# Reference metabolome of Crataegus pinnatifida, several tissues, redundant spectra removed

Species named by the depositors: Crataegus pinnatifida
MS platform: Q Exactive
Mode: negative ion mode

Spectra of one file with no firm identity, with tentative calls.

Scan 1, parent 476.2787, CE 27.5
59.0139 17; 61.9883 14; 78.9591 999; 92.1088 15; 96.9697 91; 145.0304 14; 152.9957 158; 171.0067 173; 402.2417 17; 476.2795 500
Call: Likely GP-NAE 18:2, CCCCCC=CCC=CCCCCCCCC(=O)NCCOP(=O)(O)OCC(O)CO or a close isomer (C23H44NO7P, [M-H]-). Likely class: Glycerophospholipids.
Fragment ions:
  476.2795 C23H43NO7P- precursor
  171.0067 C3H8O6P-
  152.9957 C3H6O5P-
  96.9697 H2O4P-
  78.9591 O3P-
Candidates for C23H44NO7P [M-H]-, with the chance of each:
  78% GP-NAE 18:2, CCCCCC=CCC=CCCCCCCCC(=O)NCCOP(=O)(O)OCC(O)CO
  22% not listed

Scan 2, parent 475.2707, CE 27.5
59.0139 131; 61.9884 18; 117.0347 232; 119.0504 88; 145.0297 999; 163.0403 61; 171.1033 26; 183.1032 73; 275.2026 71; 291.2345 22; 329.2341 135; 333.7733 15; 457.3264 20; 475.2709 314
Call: Ion formula probably C27H39O7-.
Fragment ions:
  475.2709 C27H39O7- precursor
  329.2341 C18H33O5-
  275.2026 C18H27O2-
  183.1032 C10H15O3-
  163.0403 C9H7O3-
  145.0297 C9H5O2-
  119.0504 C8H7O-
  117.0347 C8H5O-
  59.0139 C2H3O2-

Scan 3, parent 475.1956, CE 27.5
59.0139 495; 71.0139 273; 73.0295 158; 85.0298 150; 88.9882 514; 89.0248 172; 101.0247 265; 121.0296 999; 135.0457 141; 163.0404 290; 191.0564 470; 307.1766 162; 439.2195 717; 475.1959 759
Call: Mass differences fit HCl to 439.2195. Fragments with one fitting formula: 101.0247 C4H5O3-, 89.0248 C3H5O3-, 85.0298 C4H5O2-, 73.0295 C3H5O2-, 71.0139 C3H3O2-, 59.0139 C2H3O2-.

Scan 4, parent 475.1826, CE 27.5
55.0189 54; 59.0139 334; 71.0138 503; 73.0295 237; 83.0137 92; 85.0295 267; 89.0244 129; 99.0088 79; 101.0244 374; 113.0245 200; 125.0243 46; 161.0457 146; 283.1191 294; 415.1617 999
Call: Tentatively CC1OC(OCc2ccccc2)C(O)C(OC2OC(CO)C(O)C(O)C2O)C1O or a related isomer (C19H28O10, [M+CH3COO]-).
Fragment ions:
  415.1617 C19H27O10- (loss of C2H4O2)
  283.1191 C14H19O6-
  161.0457 C6H9O5-
  125.0243 C6H5O3-
  113.0245 C5H5O3-
  101.0244 C4H5O3-
  99.0088 C4H3O3-
  89.0244 C3H5O3-
  85.0295 C4H5O2-
  83.0137 C4H3O2-
  73.0295 C3H5O2-
  71.0138 C3H3O2-
  59.0139 C2H3O2-
  55.0189 C3H3O-

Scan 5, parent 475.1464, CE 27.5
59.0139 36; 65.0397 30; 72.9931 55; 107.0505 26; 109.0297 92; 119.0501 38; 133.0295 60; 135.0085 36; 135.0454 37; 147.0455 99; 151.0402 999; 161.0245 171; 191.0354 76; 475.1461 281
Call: Ion C20H27O13-, likely [M-H]- of C20H28O13; structure open.
Fragment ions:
  475.1461 C20H27O13- precursor
  191.0354 C10H7O4-
  161.0245 C9H5O3-
  151.0402 C8H7O3-
  147.0455 C9H7O2-
  133.0295 C8H5O2-
  109.0297 C6H5O2-
  72.9931 C2HO3-

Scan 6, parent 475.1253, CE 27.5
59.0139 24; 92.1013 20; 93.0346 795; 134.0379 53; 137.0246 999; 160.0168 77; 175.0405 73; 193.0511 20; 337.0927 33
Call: Tentatively COc1cc(C=CC(=O)OCC2OC(Oc3ccccc3C(=O)O)C(O)C(O)C2O)ccc1O or a related isomer (C23H24O11, [M-H]-).
Fragment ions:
  175.0405 C10H7O3-
  137.0246 C7H5O3-
  93.0346 C6H5O-
Candidates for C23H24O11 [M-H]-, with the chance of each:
  27% COc1cc(C=CC(=O)OCC2OC(Oc3ccccc3C(=O)O)C(O)C(O)C2O)ccc1O
  73% not listed

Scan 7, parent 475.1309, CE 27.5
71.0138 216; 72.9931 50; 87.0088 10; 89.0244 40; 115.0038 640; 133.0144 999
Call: Ion formula probably C16H27O16-.
Fragment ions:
  133.0144 C4H5O5-
  115.0038 C4H3O4-
  89.0244 C3H5O3-
  72.9931 C2HO3-
  71.0138 C3H3O2-

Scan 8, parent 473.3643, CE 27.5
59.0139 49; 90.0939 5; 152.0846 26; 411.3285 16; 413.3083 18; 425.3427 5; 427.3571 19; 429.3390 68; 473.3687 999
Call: Candidate ion formulas, none certain: C30H49O4- (83% of fragment height). Under C30H49O4-: main product ions: 429.3390 C28H45O3-, 427.3571 C29H47O2-, 425.3427 C29H45O2-, 411.3285 C28H43O2-, 59.0139 C2H3O2-.

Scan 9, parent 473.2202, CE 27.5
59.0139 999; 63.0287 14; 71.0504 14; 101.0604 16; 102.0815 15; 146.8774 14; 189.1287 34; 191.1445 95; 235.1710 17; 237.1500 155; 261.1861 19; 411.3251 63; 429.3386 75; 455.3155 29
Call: Candidate ion formulas, none certain: C23H37O8S- (65% of fragment height). Fragments with one fitting formula: 59.0139 C2H3O2-.

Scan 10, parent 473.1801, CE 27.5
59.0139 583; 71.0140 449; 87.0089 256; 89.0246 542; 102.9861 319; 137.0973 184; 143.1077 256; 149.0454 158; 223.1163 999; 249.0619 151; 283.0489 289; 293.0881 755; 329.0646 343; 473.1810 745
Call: Fragments with one fitting formula: 149.0454 C5H9O5-, 143.1077 C8H15O2-, 137.0973 C9H13O-, 89.0246 C3H5O3-, 87.0089 C3H3O3-, 71.0140 C3H3O2-, 59.0139 C2H3O2-.

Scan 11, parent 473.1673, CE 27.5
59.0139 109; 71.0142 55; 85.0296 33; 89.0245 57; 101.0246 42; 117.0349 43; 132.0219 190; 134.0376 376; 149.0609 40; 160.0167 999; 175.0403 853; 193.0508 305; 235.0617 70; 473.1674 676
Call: Tentatively 6-Feruloylglucose 2,3,4-trihydroxy-3-methylbutylglycoside, COc1cc(C=CC(=O)OCC2OC(OCC(O)C(C)(O)CO)C(O)C(O)C2O)ccc1O or a related isomer (C21H30O12, [M-H]-).
Fragment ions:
  473.1674 C21H29O12- precursor
  235.0617 C12H11O5-
  193.0508 C10H9O4-
  175.0403 C10H7O3-
  149.0609 C9H9O2-
  134.0376 C8H6O2-•
  117.0349 C8H5O-
  101.0246 C4H5O3-
  89.0245 C3H5O3-
  71.0142 C3H3O2-
  59.0139 C2H3O2-
Candidates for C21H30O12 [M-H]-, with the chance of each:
  7% 6-Feruloylglucose 2,3,4-trihydroxy-3-methylbutylglycoside, COc1cc(C=CC(=O)OCC2OC(OCC(O)C(C)(O)CO)C(O)C(O)C2O)ccc1O
  3% COc1cc(C=CC(=O)OCC2OC(OCC(C)(O)C(O)CO)C(O)C(O)C2O)ccc1O (in silico)
  90% not listed

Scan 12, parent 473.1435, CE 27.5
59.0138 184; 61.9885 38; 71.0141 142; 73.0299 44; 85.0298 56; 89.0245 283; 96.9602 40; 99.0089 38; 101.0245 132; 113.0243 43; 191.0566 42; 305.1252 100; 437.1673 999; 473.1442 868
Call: Mass differences fit HCl to 437.1673. Fragments with one fitting formula: 101.0245 C4H5O3-, 89.0245 C3H5O3-, 85.0298 C4H5O2-, 71.0141 C3H3O2-, 59.0138 C2H3O2-.

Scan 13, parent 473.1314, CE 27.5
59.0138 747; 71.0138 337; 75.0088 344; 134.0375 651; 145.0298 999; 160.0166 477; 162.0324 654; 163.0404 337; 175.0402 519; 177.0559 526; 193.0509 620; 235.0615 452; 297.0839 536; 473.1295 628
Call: Candidate ion formulas, none certain: C20H25O13- (96% of fragment height); C21H21N4O9- (96% of fragment height). Fragments with one fitting formula: 75.0088 C2H3O3-, 71.0138 C3H3O2-, 59.0138 C2H3O2-.

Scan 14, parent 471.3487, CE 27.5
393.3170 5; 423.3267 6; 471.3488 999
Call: The ion is C30H47O4-.
Fragment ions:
  471.3488 C30H47O4- precursor
  423.3267 C29H43O2- (loss of CH4O2)
  393.3170 C28H41O- (loss of C2H6O3)

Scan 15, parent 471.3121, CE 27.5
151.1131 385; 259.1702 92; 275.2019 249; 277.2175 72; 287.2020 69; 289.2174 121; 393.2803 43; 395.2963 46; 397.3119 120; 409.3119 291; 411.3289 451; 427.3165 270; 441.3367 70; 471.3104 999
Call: Ion C29H43O5-, likely [M-H]- of C29H44O5; structure open.
Fragment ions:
  471.3104 C29H43O5- precursor
  409.3119 C28H41O2- (loss of CH2O3)
  397.3119 C27H41O2- (loss of C2H2O3)
  395.2963 C27H39O2- (loss of C2H4O3)
  393.2803 C27H37O2- (loss of C2H6O3)
  289.2174 C19H29O2-
  287.2020 C19H27O2-
  277.2175 C18H29O2-
  275.2019 C18H27O2-
  259.1702 C17H23O2-
  151.1131 C10H15O-

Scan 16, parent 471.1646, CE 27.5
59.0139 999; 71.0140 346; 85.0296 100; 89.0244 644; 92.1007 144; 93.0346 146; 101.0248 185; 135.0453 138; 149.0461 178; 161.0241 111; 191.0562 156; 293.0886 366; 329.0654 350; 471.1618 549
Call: Fragments with one fitting formula: 149.0461 C5H9O5-, 101.0248 C4H5O3-, 93.0346 C6H5O-, 89.0244 C3H5O3-, 85.0296 C4H5O2-, 71.0140 C3H3O2-, 59.0139 C2H3O2-.

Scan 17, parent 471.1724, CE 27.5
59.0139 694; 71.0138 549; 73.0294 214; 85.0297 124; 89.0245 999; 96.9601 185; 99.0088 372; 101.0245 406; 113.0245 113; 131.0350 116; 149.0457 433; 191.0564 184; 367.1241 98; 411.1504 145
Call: Ion formula probably C18H31O14-.
Fragment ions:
  411.1504 C16H27O12- (loss of C2H4O2)
  367.1241 C14H23O11-
  191.0564 C7H11O6-
  149.0457 C5H9O5-
  131.0350 C5H7O4-
  113.0245 C5H5O3-
  101.0245 C4H5O3-
  99.0088 C4H3O3-
  89.0245 C3H5O3-
  85.0297 C4H5O2-
  73.0294 C3H5O2-
  71.0138 C3H3O2-
  59.0139 C2H3O2-

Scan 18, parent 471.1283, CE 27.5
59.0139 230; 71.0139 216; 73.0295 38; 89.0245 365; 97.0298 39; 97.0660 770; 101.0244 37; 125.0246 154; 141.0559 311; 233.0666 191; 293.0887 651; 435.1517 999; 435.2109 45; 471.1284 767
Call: Mass differences fit HCl to 435.1517. Fragments with one fitting formula: 141.0559 C7H9O3-, 125.0246 C6H5O3-, 97.0660 C6H9O-, 89.0245 C3H5O3-, 71.0139 C3H3O2-, 59.0139 C2H3O2-.

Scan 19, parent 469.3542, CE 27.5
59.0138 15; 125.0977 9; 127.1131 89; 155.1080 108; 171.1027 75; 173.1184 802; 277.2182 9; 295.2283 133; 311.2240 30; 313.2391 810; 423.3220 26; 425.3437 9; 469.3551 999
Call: Ion C27H49O6-, likely [M-H]- of C27H50O6; structure open.
Fragment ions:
  469.3551 C27H49O6- precursor
  313.2391 C18H33O4-
  295.2283 C18H31O3-
  173.1184 C9H17O3-
  171.1027 C9H15O3-
  155.1080 C9H15O2-
  127.1131 C8H15O-

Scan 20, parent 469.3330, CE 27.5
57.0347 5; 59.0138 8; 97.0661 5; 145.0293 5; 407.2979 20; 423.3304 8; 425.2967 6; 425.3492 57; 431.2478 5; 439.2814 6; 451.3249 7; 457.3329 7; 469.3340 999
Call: The ion is C30H45O4-.

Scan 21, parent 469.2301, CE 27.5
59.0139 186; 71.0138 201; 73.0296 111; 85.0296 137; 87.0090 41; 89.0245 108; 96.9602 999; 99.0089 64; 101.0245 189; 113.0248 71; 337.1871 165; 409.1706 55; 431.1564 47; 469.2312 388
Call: Fragments with one fitting formula: 113.0248 C5H5O3-, 101.0245 C4H5O3-, 99.0089 C4H3O3-, 89.0245 C3H5O3-, 85.0296 C4H5O2-, 73.0296 C3H5O2-, 71.0138 C3H3O2-, 59.0139 C2H3O2-.

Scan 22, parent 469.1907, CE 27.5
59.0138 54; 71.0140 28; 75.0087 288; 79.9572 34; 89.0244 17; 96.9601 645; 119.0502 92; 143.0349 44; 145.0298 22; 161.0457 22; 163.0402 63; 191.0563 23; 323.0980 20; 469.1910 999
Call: Candidate ion formulas, none certain: C23H33O8S- (94% of fragment height); C24H29N4O4S- (92% of fragment height). Fragments with one fitting formula: 143.0349 C6H7O4-, 75.0087 C2H3O3-, 59.0138 C2H3O2-.

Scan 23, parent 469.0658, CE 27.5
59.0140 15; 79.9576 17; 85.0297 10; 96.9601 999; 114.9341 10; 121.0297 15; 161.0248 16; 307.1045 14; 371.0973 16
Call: Candidate ion formulas, none certain: C16H21O14S- (88% of fragment height).

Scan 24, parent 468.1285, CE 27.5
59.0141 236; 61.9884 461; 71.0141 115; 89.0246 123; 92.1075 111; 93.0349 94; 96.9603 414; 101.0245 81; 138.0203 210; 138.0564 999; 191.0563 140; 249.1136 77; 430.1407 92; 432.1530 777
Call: Mass differences fit HCl to 432.1530. Fragments with one fitting formula: 138.0564 C7H8NO2-, 101.0245 C4H5O3-, 93.0349 C6H5O-, 89.0246 C3H5O3-, 71.0141 C3H3O2-, 59.0141 C2H3O2-.

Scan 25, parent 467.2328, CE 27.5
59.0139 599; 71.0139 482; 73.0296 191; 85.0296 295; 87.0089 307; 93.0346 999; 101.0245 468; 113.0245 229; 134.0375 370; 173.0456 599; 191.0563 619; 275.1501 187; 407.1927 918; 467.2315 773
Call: Fragments with one fitting formula: 173.0456 C7H9O5-, 113.0245 C5H5O3-, 101.0245 C4H5O3-, 93.0346 C6H5O-, 87.0089 C3H3O3-, 85.0296 C4H5O2-, 73.0296 C3H5O2-, 71.0139 C3H3O2-, 59.0139 C2H3O2-.

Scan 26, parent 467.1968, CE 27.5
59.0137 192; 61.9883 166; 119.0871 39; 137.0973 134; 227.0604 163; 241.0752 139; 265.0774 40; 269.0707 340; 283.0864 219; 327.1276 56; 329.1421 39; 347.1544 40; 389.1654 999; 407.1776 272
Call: Reads as metal adduct ion.

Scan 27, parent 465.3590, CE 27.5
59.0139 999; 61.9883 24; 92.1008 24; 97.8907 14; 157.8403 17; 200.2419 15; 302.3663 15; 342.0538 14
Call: Candidate ion formulas, none certain: C28H49O5- (52% of fragment height). Fragments with one fitting formula: 59.0139 C2H3O2-.

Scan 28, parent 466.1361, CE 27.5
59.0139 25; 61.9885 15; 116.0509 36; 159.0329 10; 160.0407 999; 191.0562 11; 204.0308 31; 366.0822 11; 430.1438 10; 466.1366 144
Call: Ion C21H24NO11-, likely [M-H]- of C21H25NO11; structure open.
Fragment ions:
  466.1366 C21H24NO11- precursor
  160.0407 C9H6NO2-

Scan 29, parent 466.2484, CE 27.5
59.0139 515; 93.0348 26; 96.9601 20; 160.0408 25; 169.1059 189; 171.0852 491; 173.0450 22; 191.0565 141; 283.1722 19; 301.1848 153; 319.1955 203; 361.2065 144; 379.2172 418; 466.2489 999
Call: Candidate ion formulas, none certain: C21H40NO8S- (89% of fragment height). Fragments with one fitting formula: 93.0348 C6H5O-, 59.0139 C2H3O2-.
